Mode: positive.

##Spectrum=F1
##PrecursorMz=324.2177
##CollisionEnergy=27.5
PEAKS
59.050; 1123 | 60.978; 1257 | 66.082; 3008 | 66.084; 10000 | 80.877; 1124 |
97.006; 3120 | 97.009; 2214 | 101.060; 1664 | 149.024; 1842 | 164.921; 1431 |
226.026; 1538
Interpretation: Composition C18H30NO4+; not identified further. This scan alone may not settle the call. Some main peaks are unassigned, so the spectrum may be mixed. Retention time: 2007 s.

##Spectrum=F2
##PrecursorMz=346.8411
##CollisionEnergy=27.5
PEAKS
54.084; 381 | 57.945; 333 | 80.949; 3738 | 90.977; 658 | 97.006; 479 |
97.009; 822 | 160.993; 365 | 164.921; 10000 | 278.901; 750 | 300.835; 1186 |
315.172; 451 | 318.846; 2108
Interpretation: Likely inorganic or metal-containing ion. Retention time: 2007 s.

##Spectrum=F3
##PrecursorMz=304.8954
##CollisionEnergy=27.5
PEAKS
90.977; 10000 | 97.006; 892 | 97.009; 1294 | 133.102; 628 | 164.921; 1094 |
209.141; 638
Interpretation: Likely inorganic or metal-containing ion. This scan alone may not settle the call. Retention time: 2008 s.

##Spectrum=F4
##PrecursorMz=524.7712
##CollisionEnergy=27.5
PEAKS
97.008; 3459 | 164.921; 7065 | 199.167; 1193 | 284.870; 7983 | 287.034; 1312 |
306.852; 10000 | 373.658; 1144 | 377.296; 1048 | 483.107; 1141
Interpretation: Likely inorganic or metal-containing ion. Retention time: 2005 s.

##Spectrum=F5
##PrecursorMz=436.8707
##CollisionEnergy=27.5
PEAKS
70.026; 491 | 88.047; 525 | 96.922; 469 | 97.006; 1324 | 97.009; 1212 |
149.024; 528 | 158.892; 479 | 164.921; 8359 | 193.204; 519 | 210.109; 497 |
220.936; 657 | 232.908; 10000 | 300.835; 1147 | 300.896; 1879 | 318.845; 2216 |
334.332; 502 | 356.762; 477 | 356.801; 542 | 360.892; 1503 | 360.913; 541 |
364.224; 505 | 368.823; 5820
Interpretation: Likely inorganic or metal-containing ion. The spectrum may be mixed. Retention time: 2004 s.

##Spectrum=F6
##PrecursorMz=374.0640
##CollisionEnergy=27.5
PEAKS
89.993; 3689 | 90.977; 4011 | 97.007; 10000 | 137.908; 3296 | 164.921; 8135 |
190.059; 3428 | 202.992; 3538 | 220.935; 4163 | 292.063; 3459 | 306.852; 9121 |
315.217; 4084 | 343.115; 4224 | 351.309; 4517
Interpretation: Likely inorganic or metal-containing ion. This scan alone may not settle the call. Retention time: 2009 s.

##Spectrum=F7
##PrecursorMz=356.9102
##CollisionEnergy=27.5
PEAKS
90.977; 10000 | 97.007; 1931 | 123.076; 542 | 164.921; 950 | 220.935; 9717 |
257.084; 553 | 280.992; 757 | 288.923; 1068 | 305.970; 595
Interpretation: Likely inorganic or metal-containing ion. This scan alone may not settle the call. Retention time: 2004 s.

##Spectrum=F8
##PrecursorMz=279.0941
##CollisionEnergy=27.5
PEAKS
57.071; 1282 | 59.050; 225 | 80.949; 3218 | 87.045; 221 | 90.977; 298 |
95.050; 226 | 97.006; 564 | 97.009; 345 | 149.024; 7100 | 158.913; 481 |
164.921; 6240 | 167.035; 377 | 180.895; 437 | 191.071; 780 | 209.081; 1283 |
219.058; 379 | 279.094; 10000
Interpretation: Best ion formula, uncertain: C18H16OP+. Some main peaks are unassigned, so the spectrum may be mixed. The spectrum may be mixed. Retention time: 2004 s.

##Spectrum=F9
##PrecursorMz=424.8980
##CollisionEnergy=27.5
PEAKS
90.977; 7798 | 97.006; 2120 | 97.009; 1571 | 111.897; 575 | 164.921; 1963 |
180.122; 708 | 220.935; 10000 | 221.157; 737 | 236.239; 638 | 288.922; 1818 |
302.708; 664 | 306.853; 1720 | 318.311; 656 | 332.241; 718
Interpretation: Likely inorganic or metal-containing ion. This scan alone may not settle the call. Retention time: 2004 s.

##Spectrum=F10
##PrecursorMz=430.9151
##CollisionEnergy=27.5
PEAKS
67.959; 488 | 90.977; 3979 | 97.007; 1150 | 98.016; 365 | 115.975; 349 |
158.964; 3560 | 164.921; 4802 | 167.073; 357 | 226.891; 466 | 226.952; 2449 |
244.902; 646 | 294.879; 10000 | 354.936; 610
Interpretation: Likely inorganic or metal-containing ion. The spectrum may be mixed. Retention time: 2004 s.

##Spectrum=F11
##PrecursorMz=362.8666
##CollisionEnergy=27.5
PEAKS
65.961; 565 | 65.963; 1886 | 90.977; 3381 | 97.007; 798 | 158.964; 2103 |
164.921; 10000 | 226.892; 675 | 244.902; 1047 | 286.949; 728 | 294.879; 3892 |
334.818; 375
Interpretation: Likely inorganic or metal-containing ion. Retention time: 2006 s.

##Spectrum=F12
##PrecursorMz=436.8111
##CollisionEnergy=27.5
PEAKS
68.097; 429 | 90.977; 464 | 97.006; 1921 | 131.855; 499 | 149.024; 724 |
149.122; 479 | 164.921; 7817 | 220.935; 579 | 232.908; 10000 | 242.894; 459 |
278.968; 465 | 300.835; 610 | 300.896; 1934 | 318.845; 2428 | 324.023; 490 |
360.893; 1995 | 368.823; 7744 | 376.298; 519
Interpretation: Likely inorganic or metal-containing ion. The spectrum may be mixed. Retention time: 2004 s.

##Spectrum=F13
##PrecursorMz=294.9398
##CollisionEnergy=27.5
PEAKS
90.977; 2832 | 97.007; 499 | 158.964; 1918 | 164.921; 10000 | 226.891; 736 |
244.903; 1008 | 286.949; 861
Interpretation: Likely inorganic or metal-containing ion. This scan alone may not settle the call. The spectrum may be mixed. Retention time: 2004 s.

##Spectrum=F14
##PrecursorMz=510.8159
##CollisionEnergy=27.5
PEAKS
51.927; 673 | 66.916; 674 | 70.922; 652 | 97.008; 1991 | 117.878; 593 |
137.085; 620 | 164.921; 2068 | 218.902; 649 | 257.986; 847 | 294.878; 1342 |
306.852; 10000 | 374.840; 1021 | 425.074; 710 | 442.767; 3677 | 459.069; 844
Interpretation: Likely inorganic or metal-containing ion. Retention time: 2003 s.

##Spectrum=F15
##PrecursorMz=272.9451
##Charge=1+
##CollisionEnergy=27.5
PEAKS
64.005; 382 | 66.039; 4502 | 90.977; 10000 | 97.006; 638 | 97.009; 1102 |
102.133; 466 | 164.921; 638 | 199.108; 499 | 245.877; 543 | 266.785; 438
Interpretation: Likely inorganic or metal-containing ion. This scan alone may not settle the call. The spectrum may be mixed. Retention time: 2007 s.

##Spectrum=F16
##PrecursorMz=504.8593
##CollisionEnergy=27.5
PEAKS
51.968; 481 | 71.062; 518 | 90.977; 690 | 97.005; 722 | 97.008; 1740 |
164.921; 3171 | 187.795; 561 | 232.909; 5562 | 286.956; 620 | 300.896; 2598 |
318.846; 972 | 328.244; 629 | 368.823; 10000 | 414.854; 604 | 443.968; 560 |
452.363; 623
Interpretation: Likely inorganic or metal-containing ion. This scan alone may not settle the call. The spectrum may be mixed. Retention time: 2005 s.

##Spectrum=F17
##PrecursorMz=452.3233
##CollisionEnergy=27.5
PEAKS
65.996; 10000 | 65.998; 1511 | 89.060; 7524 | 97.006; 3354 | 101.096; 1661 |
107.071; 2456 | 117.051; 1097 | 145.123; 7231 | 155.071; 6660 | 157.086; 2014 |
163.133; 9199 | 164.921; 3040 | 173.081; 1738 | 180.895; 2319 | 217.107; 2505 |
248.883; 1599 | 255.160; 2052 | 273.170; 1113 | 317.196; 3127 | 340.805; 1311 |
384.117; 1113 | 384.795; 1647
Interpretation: [M+NH4]+ of C22H42O8; best candidate, uncertain: Bis[2-(2-butoxyethoxy)ethyl] hexandioate, CCCCOCCOCCOC(=O)CCCCC(=O)OCCOCCOCCCC. Retention time: 2009 s.
Structure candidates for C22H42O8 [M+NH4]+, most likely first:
Bis[2-(2-butoxyethoxy)ethyl] hexandioate, CCCCOCCOCCOC(=O)CCCCC(=O)OCCOCCOCCCC 0.66
none of these 0.34
Peak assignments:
m/z 89.060 C4H9O2+
m/z 101.096 C6H13O+
m/z 107.071 C4H11O3+
m/z 145.123 C8H17O2+
m/z 155.071 C8H11O3+
m/z 157.086 C8H13O3+
m/z 163.133 C8H19O3+
m/z 173.081 C8H13O4+
m/z 217.107 C10H17O5+

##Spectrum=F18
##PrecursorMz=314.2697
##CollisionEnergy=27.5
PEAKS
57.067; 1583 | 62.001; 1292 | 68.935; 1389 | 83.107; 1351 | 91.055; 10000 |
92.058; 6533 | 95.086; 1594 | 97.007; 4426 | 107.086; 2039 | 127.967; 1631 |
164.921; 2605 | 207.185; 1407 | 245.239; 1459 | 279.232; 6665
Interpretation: A weak lead: FA 18:2;O, C18H32O3, [M+NH4]+. The spectrum may be mixed. Retention time: 2007 s.

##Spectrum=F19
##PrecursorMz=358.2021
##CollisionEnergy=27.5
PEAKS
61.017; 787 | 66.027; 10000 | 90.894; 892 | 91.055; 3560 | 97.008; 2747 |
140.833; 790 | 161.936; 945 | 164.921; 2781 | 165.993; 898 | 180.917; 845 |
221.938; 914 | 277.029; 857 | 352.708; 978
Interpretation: Best ion formula, uncertain: C21H28NO4+. This scan alone may not settle the call. Some main peaks are unassigned, so the spectrum may be mixed. Retention time: 2006 s.

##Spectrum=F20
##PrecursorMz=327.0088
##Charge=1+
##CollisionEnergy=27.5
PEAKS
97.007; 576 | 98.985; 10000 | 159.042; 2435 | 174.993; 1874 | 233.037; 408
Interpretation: Best ion formula, uncertain: C9H19Cl3O4P+. Retention time: 2003 s.

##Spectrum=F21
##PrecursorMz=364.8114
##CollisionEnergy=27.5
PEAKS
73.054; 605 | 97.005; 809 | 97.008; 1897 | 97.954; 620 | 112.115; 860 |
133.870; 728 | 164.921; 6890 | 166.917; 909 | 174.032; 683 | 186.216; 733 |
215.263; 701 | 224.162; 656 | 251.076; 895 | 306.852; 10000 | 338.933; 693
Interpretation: Likely inorganic or metal-containing ion. Retention time: 2008 s.

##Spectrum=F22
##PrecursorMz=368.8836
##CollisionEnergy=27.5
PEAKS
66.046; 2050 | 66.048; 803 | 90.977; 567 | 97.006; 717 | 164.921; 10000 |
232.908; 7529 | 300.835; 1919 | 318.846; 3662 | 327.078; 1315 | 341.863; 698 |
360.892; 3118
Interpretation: Likely inorganic or metal-containing ion. The spectrum may be mixed. Retention time: 2003 s.

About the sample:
Species: Homo sapiens
MS platform: Thermo Q Exactive Orbitrap
Sample: strain: TERT-hWA; time: day 12; extract: ACN phase; treatment: adipogenic differentiation cocktail; method: ACN phase; reversed phase C18; positive mode; material: Adipocyte spheroids
Title: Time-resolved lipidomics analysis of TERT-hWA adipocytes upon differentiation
